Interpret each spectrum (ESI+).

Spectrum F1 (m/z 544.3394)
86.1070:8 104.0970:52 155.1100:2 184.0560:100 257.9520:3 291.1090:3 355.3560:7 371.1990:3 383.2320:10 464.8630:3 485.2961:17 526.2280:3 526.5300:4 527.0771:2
Best ion formula, uncertain: C28H51NO7P+. Retention time: 29.8 min.

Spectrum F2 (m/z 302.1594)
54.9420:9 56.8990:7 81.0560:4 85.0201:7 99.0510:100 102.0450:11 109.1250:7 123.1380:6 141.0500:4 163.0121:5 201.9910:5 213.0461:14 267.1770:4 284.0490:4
Best ion formula, uncertain: C14H24NO6+. A better scan would help confirm this. Some main peaks are unassigned, so the spectrum may be mixed. Retention time: 29.6 min.

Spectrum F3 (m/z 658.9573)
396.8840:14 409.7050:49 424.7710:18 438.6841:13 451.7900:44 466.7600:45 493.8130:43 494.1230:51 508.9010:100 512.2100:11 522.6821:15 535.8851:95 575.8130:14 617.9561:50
Reads as inorganic or metal-containing ion. Estimated probability 0.65. Retention time: 29.8 min.

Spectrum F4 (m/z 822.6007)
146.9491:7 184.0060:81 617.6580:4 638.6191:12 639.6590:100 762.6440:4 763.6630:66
Best ion formula, uncertain: C45H86NNaO8P+. Another ion of the same compound would help confirm this. Retention time: 29.7 min.

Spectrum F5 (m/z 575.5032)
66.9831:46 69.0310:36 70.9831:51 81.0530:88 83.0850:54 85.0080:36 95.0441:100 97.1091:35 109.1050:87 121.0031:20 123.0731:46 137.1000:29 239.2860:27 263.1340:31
Unknown. Retention time: 29.8 min.

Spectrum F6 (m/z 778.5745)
86.1220:11 142.1340:11 146.9390:18 184.0300:100 184.9971:31 186.0231:40 187.0751:11[C12H11O2+] 387.2801:34 389.2900:9 573.4870:9[C37H65O4+] 595.4891:39 637.6820:10 719.4241:23 719.7560:10
Best ion formula, uncertain: C45H81NO7P+. Estimated probability 0.74. Retention time: 29.6 min.

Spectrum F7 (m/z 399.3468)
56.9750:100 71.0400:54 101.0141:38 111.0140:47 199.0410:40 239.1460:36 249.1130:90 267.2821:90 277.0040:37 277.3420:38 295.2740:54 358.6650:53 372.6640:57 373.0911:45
Best ion formula, uncertain: C24H47O4+. Some main peaks are unassigned, so the spectrum may be mixed. Retention time: 29.6 min.

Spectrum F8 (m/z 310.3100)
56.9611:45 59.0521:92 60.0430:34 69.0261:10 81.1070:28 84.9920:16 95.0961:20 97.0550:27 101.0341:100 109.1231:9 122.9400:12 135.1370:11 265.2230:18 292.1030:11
Best ion formula, uncertain: C20H40NO+. A better scan would help confirm this. Some main peaks are unassigned, so the spectrum may be mixed. Retention time: 29.8 min.

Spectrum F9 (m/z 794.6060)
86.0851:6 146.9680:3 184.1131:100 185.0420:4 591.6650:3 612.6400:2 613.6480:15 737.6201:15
Best ion formula, uncertain: C46H85NO7P+. Retention time: 29.7 min.

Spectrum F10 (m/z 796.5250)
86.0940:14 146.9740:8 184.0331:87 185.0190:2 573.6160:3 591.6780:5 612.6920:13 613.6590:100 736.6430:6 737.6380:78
Best ion formula, uncertain: C42H80KNO8P+. Another ion of the same compound would help confirm this. Some main peaks are unassigned, so the spectrum may be mixed. Retention time: 29.6 min.

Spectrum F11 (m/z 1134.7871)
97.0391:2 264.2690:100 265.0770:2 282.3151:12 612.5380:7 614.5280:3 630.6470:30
Best ion formula, uncertain: C60H112NO18+. A better scan would help confirm this. Retention time: 29.7 min.

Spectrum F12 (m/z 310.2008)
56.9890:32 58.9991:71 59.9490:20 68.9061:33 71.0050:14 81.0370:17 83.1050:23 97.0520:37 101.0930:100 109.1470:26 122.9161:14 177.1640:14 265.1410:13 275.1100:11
Best ion formula, uncertain: C17H28NO4+. A better scan would help confirm this. Some main peaks are unassigned, so the spectrum may be mixed. Retention time: 29.8 min.

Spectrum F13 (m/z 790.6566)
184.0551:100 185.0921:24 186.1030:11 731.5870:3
Best ion formula, uncertain: C48H88NO7+. A better scan would help confirm this. Some main peaks are unassigned, so the spectrum may be mixed. Retention time: 29.8 min.

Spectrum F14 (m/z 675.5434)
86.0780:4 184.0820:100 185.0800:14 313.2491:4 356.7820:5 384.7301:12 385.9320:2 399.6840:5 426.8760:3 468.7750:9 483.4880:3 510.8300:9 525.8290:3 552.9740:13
Best ion formula, uncertain: C37H76N2O6P+. Retention time: 29.8 min.

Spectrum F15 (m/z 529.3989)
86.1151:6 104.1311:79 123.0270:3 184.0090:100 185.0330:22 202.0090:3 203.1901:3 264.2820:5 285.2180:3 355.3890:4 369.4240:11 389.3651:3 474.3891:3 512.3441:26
Best ion formula, uncertain: C32H53N2O4+. A better scan would help confirm this. Some main peaks are unassigned, so the spectrum may be mixed. Retention time: 29.8 min.

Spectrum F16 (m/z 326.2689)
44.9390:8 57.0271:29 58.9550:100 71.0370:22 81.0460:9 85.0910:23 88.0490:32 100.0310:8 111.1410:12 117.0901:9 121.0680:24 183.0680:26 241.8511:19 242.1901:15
Best ion formula, uncertain: C19H36NO3+. Some main peaks are unassigned, so the spectrum may be mixed. Retention time: 29.7 min.

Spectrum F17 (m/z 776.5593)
86.0631:6 125.0510:2 146.9261:4 184.0721:100[C5H15NO4P+] 185.0661:32 186.0401:18 571.6040:3 593.6400:7 717.4830:4[C42H70O7P+ (loss of C3H9N)]
Best ion formula, uncertain: C45H79NO7P+. Retention time: 29.7 min.

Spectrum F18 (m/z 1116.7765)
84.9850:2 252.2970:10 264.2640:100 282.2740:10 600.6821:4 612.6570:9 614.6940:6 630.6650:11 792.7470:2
Best ion formula, uncertain: C60H110NO17+. Another ion of the same compound would help confirm this. Some main peaks are unassigned, so the spectrum may be mixed. Retention time: 29.8 min.

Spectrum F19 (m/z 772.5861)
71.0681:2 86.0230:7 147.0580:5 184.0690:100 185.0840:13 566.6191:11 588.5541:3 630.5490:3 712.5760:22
The ion is C43H83NO8P+. Retention time: 29.8 min.

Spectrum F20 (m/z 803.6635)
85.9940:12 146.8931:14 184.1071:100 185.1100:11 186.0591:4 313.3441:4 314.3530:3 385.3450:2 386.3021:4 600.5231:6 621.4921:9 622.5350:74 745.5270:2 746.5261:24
Best ion formula, uncertain: C45H92N2O7P+. A better scan would help confirm this. Some main peaks are unassigned, so the spectrum may be mixed. Retention time: 29.7 min.

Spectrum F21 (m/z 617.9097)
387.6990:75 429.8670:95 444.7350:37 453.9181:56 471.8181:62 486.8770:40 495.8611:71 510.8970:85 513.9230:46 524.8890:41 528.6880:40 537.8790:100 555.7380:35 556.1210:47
Reads as inorganic or metal-containing ion. Estimated probability 0.65. Retention time: 29.6 min.

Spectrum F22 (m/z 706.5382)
95.0520:5 109.1050:2 111.1231:2 184.0760:100[C12H10NO+] 184.9440:19 185.9960:4 230.1480:2 469.4410:4 524.2080:2 547.6000:3 583.5671:2 651.3221:3
Probably PC 30:0, C38H76NO8P, as [M+H]+. Estimated probability 0.74. Retention time: 29.8 min.

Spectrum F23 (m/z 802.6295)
125.0490:2 184.0311:100 185.0320:33 186.0661:22[C12H10O2+•] 187.0920:2
C45H89NO8P+; most likely C45H88NO8P as [M+H]+. No structure assigned. A better scan would help confirm this. Estimated probability 0.74. Retention time: 29.8 min.

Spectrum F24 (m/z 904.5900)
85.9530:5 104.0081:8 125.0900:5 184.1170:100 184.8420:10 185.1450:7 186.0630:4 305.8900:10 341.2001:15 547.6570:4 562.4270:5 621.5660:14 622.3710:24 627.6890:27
Best ion formula, uncertain: C47H87NO13P+. Some main peaks are unassigned, so the spectrum may be mixed. Retention time: 29.8 min.

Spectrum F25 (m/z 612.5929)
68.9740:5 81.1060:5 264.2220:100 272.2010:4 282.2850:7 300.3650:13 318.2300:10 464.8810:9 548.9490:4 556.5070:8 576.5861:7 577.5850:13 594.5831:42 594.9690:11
Best ion formula, uncertain: C38H78NO4+. Retention time: 29.8 min.

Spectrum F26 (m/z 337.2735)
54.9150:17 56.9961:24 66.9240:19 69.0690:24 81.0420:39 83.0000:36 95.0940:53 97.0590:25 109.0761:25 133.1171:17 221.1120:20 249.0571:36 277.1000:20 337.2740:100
No confident match or formula. Retention time: 29.7 min.

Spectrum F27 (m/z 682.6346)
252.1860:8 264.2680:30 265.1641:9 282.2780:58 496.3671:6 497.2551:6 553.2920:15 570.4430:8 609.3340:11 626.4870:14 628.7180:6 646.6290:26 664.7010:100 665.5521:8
Best ion formula, uncertain: C42H84NO5+. Some main peaks are unassigned, so the spectrum may be mixed. Retention time: 29.8 min.

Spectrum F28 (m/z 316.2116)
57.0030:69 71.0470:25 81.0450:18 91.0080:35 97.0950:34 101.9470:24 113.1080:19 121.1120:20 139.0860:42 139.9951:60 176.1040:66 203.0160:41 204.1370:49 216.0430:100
Unassigned. Retention time: 29.7 min.

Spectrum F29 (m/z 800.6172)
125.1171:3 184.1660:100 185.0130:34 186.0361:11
Best ion formula, uncertain: C45H87NO8P+. Some main peaks are unassigned, so the spectrum may be mixed. Retention time: 29.8 min.

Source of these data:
Organism or sample type: Homo sapiens
MS platform: Orbitrap Eclipse
Method: MS/MS in quadrupole linear ion trap
Material: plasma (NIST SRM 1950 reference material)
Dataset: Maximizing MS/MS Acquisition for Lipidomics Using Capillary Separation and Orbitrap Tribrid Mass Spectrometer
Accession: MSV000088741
